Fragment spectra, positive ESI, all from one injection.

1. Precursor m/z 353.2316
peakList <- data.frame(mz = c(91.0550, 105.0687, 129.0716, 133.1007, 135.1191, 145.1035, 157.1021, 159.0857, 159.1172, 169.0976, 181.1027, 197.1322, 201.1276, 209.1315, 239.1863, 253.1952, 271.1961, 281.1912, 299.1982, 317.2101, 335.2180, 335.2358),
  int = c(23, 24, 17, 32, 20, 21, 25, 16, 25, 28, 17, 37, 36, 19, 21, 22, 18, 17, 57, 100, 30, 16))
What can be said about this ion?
Fragment formulas: 317.2101 C20H29O3+, 253.1952 C19H25+, 159.1172 C12H15+, 157.1021 C12H13+, 133.1007 C10H13+, 91.0550 C7H7+. The ion is C20H33O5+. RT = 13.2 min

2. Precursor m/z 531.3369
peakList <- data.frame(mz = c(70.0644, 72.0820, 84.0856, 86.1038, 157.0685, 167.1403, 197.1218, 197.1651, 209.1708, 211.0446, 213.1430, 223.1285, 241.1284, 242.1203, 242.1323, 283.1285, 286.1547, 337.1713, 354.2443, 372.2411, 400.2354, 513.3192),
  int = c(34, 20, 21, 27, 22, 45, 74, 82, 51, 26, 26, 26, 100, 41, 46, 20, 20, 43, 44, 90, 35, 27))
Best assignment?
Low-mass fragments fit 72.0820 C4H10N+, 70.0644 C4H8N+. Commonly read as 70.0644 (proline immonium), though other structures fit. Formula: undetermined. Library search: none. RT = 13.2 min

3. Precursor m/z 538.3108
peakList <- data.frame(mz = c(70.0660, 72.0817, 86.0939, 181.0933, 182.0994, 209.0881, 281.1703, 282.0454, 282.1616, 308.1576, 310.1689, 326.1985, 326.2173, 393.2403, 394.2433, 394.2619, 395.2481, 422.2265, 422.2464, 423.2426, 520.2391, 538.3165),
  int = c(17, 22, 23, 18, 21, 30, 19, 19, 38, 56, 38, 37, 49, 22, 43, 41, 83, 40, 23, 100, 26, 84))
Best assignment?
Low-mass fragments fit 72.0817 C4H10N+, 70.0660 C4H8N+. Commonly read as 70.0660 (proline immonium), though other structures fit. Formula: undetermined. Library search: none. RT = 13.2 min

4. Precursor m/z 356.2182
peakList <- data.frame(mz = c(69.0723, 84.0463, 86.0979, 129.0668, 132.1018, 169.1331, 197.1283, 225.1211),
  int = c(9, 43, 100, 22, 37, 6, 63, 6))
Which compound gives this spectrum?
Ion formula probably C17H30N3O5+. This ion alone may not settle the call. RT = 13.3 min

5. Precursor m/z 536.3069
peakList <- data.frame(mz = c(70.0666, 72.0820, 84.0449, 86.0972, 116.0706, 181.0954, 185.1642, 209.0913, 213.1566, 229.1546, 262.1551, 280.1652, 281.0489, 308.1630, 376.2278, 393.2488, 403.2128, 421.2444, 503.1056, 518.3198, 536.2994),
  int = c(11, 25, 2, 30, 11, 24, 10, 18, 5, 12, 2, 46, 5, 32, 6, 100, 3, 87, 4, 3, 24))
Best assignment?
Fragment formulas: 421.2444 C21H33N4O5+, 393.2488 C20H33N4O4+, 280.1652 C14H22N3O3+, 229.1546 C11H21N2O3+, 86.0972 C5H12N+, 72.0820 C4H10N+. Likely formula C26H41N5O7 ([M+H]+, ion C26H42N5O7+). (p = 0.88). RT = 13.3 min.
Structure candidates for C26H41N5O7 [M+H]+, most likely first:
- CCC(C)C(NC(=O)C(NC(=O)C1CCCN1C(=O)C1CCC(=O)N1)C(C)C)C(=O)N1CCCC1C(=O)O (in silico), p=0.11
- none of these, p=0.89

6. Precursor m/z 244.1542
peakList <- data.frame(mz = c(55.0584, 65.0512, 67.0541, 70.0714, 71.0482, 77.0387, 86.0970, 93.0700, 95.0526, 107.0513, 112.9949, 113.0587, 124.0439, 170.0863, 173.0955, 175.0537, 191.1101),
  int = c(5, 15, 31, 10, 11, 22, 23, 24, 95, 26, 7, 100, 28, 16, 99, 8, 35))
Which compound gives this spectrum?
Ion formula probably C12H22NO4+. RT = 13.3 min

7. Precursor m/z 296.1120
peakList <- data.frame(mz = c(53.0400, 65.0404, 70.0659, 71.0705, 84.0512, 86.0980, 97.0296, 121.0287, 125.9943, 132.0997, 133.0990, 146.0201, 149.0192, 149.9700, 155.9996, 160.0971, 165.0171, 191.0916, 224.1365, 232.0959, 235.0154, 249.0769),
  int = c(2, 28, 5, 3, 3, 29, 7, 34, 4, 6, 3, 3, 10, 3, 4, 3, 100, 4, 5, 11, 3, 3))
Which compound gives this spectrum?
Neutral losses: CH2O2 + H2O to 232.0959. Ion formula probably C14H18NO6+. A better scan would help confirm this. RT = 13.3 min

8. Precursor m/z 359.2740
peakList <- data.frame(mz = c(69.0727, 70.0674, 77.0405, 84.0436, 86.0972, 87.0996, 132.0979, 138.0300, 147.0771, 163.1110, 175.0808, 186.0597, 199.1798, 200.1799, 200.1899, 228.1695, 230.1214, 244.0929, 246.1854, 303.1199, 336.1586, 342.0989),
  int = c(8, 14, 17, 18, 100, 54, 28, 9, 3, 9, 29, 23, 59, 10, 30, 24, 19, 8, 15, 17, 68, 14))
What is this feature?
Ion formula probably C18H36N3O4+. The selected precursor is its M+1 isotope peak. RT = 13.3 min

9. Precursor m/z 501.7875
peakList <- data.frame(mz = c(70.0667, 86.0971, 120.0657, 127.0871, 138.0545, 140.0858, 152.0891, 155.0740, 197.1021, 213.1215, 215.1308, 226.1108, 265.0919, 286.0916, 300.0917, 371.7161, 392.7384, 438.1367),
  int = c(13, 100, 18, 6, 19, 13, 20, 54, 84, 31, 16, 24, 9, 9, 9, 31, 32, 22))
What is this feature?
Low-mass fragments fit 120.0657 C4H10NO3+, 86.0971 C5H12N+. Commonly read as 86.0971 (leucine or isoleucine immonium), though other structures fit. Formula: undetermined. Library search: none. RT = 13.3 min

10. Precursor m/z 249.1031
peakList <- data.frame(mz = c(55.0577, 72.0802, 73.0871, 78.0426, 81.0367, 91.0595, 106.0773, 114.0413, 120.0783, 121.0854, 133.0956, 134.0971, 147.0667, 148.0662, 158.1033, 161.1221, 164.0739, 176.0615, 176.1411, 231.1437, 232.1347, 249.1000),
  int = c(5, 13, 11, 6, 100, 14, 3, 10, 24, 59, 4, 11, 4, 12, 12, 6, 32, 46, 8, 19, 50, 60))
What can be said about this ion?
Low-mass fragments fit 72.0802 C4H10N+. Formula: undetermined. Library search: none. RT = 13.3 min

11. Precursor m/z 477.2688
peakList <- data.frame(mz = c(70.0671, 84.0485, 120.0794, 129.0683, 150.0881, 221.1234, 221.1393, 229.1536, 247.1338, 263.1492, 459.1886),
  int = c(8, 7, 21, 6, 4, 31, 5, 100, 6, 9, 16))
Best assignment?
Likely formula C24H36N4O6 ([M+H]+, ion C24H37N4O6+). (p = 0.74). RT = 13.4 min

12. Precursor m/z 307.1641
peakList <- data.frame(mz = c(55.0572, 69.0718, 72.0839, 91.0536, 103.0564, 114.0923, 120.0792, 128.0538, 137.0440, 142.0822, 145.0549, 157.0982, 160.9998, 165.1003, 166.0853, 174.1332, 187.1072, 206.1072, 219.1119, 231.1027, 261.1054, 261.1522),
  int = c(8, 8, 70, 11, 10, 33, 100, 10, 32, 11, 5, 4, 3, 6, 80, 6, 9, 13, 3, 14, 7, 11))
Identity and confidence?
The ion is C16H23N2O4+. A better scan would help confirm this. RT = 13.4 min

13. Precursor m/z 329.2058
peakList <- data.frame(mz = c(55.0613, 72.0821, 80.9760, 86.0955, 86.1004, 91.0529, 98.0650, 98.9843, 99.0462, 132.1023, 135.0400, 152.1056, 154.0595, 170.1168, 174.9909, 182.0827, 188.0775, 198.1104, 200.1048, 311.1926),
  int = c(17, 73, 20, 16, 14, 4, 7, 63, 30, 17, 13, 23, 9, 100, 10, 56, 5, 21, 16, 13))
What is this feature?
Likely formula C16H28N2O5 ([M+H]+, ion C16H29N2O5+). RT = 13.4 min

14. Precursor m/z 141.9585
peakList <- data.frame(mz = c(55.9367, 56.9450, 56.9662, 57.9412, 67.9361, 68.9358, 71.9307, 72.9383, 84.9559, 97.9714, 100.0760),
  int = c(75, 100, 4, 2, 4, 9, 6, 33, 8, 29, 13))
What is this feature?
Reads as inorganic or metal-containing ion. (p = 0.80). RT = 13.4 min

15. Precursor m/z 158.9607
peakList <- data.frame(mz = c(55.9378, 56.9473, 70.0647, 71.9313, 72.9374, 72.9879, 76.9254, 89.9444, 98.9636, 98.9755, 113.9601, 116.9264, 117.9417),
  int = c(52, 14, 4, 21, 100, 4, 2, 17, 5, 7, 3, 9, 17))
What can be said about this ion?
Reads as inorganic or metal-containing ion. (p = 0.80). RT = 13.4 min

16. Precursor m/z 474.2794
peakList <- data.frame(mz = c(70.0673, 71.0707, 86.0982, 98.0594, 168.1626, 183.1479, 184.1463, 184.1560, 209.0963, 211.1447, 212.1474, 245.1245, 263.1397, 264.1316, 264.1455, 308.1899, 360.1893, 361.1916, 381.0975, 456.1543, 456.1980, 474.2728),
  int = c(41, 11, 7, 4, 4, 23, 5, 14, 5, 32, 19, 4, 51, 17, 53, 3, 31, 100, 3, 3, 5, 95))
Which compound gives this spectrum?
Likely formula C25H36N4O5 ([M+H]+, ion C25H37N4O5+). The selected precursor is its M+1 isotope peak. (p = 0.78). RT = 13.4 min

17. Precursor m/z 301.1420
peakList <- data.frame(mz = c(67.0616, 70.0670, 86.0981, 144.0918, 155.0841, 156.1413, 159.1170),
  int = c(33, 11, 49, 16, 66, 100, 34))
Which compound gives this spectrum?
Neutral losses: C6H10O4 to 155.0841. Low-mass fragments fit 159.1170 C12H15+. Formula: undetermined. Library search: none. RT = 13.4 min

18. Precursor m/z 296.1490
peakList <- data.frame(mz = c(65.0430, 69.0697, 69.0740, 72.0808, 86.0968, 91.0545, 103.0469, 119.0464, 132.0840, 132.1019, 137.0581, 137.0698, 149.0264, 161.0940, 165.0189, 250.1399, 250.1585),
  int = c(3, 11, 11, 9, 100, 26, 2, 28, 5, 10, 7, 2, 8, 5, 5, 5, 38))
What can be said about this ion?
Likely formula C15H21NO5 ([M+H]+, ion C15H22NO5+). (p = 0.89). RT = 13.5 min

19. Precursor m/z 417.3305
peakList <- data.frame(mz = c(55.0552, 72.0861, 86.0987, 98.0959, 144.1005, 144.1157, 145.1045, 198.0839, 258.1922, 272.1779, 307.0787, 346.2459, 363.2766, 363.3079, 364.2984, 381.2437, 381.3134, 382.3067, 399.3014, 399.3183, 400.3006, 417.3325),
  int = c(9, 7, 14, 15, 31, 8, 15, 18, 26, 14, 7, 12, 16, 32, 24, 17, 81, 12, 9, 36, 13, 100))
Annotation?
Low-mass fragments fit 98.0959 C6H12N+, 55.0552 C4H7+. Formula: undetermined. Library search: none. RT = 13.5 min

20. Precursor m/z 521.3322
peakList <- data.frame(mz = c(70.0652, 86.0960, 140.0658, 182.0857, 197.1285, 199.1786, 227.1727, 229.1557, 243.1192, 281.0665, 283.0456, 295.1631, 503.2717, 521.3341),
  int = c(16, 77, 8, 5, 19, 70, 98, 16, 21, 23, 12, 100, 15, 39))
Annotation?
Likely formula C27H44N4O6 ([M+H]+, ion C27H45N4O6+). RT = 13.5 min

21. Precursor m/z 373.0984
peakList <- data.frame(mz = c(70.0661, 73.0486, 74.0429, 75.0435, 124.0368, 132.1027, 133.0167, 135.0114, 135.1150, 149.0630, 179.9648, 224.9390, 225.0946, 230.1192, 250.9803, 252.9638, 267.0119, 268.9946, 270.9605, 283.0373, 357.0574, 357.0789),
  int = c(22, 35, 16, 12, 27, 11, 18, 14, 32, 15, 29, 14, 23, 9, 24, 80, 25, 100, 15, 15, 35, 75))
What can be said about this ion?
Low-mass fragments fit 132.1027 C6H14NO2+, 75.0435 C3H7O2+, 70.0661 C4H8N+. Commonly read as 70.0661 (proline immonium), though other structures fit. Formula: undetermined. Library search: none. RT = 13.5 min

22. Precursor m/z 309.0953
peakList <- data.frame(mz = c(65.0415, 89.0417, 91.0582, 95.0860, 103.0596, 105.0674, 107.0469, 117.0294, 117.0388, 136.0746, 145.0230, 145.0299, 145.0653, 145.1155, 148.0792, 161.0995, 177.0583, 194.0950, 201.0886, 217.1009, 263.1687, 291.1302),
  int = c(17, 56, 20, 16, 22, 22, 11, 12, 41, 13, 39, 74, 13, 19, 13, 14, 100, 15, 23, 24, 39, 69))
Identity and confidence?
The ion is C15H17O7+. A better scan would help confirm this. Much of the strong signal is not assigned to this ion. RT = 13.5 min

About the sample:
Source given for the study: vinegar
Acquired on: Agilent 5977B,  TripleTOF5600
Material: commercial vinegar
Data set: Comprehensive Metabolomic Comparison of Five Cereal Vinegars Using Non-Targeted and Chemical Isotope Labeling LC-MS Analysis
